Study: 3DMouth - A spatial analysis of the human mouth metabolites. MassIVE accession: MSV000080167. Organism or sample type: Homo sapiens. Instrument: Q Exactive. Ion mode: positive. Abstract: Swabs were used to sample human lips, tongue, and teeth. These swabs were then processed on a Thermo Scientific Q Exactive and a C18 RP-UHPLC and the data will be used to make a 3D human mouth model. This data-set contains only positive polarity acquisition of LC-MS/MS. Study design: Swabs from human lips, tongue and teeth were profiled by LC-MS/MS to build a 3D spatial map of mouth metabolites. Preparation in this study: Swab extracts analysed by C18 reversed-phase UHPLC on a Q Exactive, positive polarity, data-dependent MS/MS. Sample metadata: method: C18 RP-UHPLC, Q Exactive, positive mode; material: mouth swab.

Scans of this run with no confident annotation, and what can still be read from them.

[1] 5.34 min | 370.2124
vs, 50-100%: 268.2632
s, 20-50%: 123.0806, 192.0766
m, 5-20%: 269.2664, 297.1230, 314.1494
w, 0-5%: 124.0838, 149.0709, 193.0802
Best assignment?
C21H28N3O3+; most likely C21H27N3O3 as [M+H]+. No structure assigned. Much of the strong signal is not assigned to this ion.

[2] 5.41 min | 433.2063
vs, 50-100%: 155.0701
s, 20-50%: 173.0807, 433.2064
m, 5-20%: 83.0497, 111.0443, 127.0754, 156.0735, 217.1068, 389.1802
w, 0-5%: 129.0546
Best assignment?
Tentatively 1,4,7,14,17,20-hexaoxacyclohexacosane-8,13,21,26-tetrone, O=C1CCCCC(=O)OCCOCCOC(=O)CCCCC(=O)OCCOCCO1 (C20H32O10, [M+H]+). Likely class: Carboxylic acids and derivatives.
Annotated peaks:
  433.2064 C20H33O10+ (precursor)
  389.1802 C18H29O9+ (loss of C2H4O)
  217.1068 C10H17O5+
  127.0754 C7H11O2+
  111.0443 C6H7O2+
  83.0497 C5H7O+
Chance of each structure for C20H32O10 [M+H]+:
  1,4,7,14,17,20-hexaoxacyclohexacosane-8,13,21,26-tetrone, O=C1CCCCC(=O)OCCOCCOC(=O)CCCCC(=O)OCCOCCO1 67%
  none of these 33%

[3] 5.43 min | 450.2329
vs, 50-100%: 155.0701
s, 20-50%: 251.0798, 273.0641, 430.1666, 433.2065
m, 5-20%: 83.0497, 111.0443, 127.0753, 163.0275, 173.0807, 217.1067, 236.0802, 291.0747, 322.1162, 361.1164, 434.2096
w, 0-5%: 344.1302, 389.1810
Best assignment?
[M+NH4]+ of C20H32O10; a weak lead is 1,4,7,14,17,20-hexaoxacyclohexacosane-8,13,21,26-tetrone, O=C1CCCCC(=O)OCCOCCOC(=O)CCCCC(=O)OCCOCCO1 or something close to it. Likely class: Carboxylic acids and derivatives.
Annotated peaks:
  433.2065 C20H33O10+ (loss of NH3)
  322.1162 C12H20NO9+
  217.1067 C10H17O5+
  127.0753 C7H11O2+
  111.0443 C6H7O2+
  83.0497 C5H7O+
Chance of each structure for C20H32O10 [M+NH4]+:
  1,4,7,14,17,20-hexaoxacyclohexacosane-8,13,21,26-tetrone, O=C1CCCCC(=O)OCCOCCOC(=O)CCCCC(=O)OCCOCCO1 37%
  none of these 63%

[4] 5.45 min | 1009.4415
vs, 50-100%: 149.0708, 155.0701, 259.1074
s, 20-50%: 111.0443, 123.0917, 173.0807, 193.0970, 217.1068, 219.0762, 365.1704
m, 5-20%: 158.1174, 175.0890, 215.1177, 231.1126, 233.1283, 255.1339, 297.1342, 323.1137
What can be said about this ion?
By mass alone: 123.0917 C7H11N2+.

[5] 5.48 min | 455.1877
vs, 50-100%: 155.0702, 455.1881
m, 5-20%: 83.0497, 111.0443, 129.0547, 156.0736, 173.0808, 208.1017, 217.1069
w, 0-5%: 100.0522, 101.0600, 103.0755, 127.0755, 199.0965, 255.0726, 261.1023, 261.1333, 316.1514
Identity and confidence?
[M+Na]+ of C20H32O10; a weak lead is 1,4,7,14,17,20-hexaoxacyclohexacosane-8,13,21,26-tetrone, O=C1CCCCC(=O)OCCOCCOC(=O)CCCCC(=O)OCCOCCO1 or something close to it. Likely class: Carboxylic acids and derivatives. This ion alone may not settle the call.
Annotated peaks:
  455.1881 C20H32NaO10+ (precursor)
  255.0726 C8H15O9+
  199.0965 C10H15O4+
  129.0547 C6H9O3+
  127.0755 C7H11O2+
  111.0443 C6H7O2+
  103.0755 C5H11O2+
  101.0600 C5H9O2+
  83.0497 C5H7O+

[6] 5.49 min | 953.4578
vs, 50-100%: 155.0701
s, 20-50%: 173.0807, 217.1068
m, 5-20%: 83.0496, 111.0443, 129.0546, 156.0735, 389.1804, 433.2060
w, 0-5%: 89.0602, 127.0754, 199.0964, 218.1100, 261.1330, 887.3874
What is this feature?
Tentative composition C44H73O22+. This ion alone may not settle the call.
Annotated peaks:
  887.3874 C42H63O20+ (loss of C2H10O2)
  433.2060 C20H33O10+
  389.1804 C18H29O9+
  261.1330 C12H21O6+
  217.1068 C10H17O5+
  129.0546 C6H9O3+
  127.0754 C7H11O2+
  111.0443 C6H7O2+
  83.0496 C5H7O+

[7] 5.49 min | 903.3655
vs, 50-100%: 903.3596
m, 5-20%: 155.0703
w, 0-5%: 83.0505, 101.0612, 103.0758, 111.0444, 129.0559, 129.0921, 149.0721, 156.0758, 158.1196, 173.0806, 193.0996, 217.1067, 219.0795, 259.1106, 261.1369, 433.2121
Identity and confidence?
C40H64KO20+; most likely C40H64O20 as [M+K]+. No structure assigned. This ion alone may not settle the call.
Annotated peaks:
  903.3596 C40H64KO20+ (precursor)
  433.2121 C26H34KO3+
  217.1067 C10H17O5+
  193.0996 C10H18KO+
  149.0721 C8H14K+
  129.0921 C7H13O2+
  129.0559 C6H9O3+
  111.0444 C6H7O2+
  103.0758 C5H11O2+
  101.0612 C5H9O2+
  83.0505 C5H7O+

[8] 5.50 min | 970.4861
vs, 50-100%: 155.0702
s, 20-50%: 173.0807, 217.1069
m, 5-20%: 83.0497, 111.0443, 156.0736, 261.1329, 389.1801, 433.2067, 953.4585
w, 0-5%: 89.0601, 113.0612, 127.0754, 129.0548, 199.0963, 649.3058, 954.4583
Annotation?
Tentative composition C44H76NO22+.
Annotated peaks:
  953.4585 C44H73O22+ (loss of NH3)
  649.3058 C30H49O15+
  433.2067 C20H33O10+
  389.1801 C18H29O9+
  261.1329 C12H21O6+
  217.1069 C10H17O5+
  129.0548 C6H9O3+
  127.0754 C7H11O2+
  111.0443 C6H7O2+
  83.0497 C5H7O+

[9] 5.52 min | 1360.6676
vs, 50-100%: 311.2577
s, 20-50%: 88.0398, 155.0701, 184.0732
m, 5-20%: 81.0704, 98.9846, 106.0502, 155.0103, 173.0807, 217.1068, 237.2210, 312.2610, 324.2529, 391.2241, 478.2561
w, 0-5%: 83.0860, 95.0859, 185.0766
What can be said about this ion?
By mass alone: 106.0502 C3H8NO3+, 88.0398 C3H6NO2+, 81.0704 C6H9+.

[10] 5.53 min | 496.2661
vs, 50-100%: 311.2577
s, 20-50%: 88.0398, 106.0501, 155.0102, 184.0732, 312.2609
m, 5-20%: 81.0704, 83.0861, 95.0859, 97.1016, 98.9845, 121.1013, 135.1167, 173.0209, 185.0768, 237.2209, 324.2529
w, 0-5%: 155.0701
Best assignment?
Tentatively the lipid LPS 16:1 (C22H42NO9P, [M+H]+).
Annotated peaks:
  324.2529 C19H34NO3+
  311.2577 C19H35O3+
  237.2209 C16H29O+
  184.0732 C5H15NO4P+
  173.0209 C3H10O6P+
  155.0102 C3H8O5P+
  135.1167 C10H15+
  121.1013 C9H13+
  106.0501 C3H8NO3+
  98.9845 H4O4P+
  97.1016 C7H13+
  95.0859 C7H11+
  88.0398 C3H6NO2+
  83.0861 C6H11+
  81.0704 C6H9+

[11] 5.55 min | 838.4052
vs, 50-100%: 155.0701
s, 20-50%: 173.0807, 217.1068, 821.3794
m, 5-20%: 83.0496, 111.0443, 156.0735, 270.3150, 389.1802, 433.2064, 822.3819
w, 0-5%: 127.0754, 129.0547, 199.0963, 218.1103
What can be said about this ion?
C38H64NO19+; most likely C38H60O19 as [M+NH4]+. No structure assigned.
Annotated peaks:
  821.3794 C38H61O19+ (loss of NH3)
  433.2064 C20H33O10+
  389.1802 C18H29O9+
  270.3150 C18H40N+
  217.1068 C10H17O5+
  129.0547 C6H9O3+
  111.0443 C6H7O2+
  83.0496 C5H7O+

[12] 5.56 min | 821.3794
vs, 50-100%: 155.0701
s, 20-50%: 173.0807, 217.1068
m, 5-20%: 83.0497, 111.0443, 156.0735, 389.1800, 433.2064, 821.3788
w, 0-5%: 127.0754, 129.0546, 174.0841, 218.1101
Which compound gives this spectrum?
Tentative composition C38H61O19+.
Annotated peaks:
  821.3788 C38H61O19+ (precursor)
  433.2064 C20H33O10+
  389.1800 C18H29O9+
  217.1068 C10H17O5+
  129.0546 C6H9O3+
  127.0754 C7H11O2+
  111.0443 C6H7O2+
  83.0497 C5H7O+
Chance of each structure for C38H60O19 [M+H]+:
  O=C1CCCCC(=O)OCCOCCOC(=O)CCCCC(=O)OCCOC(=O)CCCCC(=O)OCCOCCOC(=O)CCCCC(=O)OCCOCCO1 (in silico) 18%
  none of these 82%

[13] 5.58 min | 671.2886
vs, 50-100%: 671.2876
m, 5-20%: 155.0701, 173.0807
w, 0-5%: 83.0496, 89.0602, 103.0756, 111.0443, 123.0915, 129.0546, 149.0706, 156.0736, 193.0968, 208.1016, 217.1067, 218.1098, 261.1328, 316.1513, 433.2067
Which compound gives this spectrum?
C30H48NaO15+; most likely C30H48O15 as [M+Na]+. No structure assigned. Likely class: Carboxylic acids and derivatives. This ion alone may not settle the call.
Annotated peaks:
  671.2876 C30H48NaO15+ (precursor)
  129.0546 C6H9O3+
  111.0443 C6H7O2+
  103.0756 C5H11O2+
  89.0602 C4H9O2+
  83.0496 C5H7O+

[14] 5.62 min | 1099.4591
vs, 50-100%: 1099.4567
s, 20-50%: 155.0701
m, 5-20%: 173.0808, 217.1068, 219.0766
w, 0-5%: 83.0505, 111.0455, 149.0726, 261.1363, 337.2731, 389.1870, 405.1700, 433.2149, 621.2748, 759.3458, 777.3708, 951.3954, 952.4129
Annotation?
By mass alone: 111.0455 C6H7O2+, 83.0505 C5H7O+.

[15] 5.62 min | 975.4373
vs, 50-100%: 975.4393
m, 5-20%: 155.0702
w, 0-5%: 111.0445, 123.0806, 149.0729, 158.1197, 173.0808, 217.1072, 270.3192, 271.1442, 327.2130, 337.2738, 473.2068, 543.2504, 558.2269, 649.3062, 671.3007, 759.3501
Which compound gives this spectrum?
Unassigned.
